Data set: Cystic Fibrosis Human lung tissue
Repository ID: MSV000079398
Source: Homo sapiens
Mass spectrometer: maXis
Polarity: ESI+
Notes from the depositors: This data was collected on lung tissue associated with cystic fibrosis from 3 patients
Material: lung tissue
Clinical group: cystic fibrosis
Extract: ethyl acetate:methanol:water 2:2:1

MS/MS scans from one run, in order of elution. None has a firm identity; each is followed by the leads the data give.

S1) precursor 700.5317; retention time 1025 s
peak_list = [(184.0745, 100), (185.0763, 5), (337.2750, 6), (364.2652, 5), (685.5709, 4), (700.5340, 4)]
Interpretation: Tentative composition C39H75NO7P+.
Annotated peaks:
- 700.5340 C39H75NO7P+ precursor
- 337.2750 C21H37O3+

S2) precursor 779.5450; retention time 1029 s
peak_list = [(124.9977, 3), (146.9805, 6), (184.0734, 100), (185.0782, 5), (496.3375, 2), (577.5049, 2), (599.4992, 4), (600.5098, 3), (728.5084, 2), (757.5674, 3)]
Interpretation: A weak lead: PC 36:6, C44H76NO8P, [M+H]+. The selected precursor is its M+1 isotope peak.

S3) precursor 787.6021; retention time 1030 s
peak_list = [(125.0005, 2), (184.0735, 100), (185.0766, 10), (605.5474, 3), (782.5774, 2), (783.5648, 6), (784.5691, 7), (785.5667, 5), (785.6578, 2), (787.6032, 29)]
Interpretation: Tentative composition C44H85NO8P+. The selected precursor is its M+1 isotope peak.
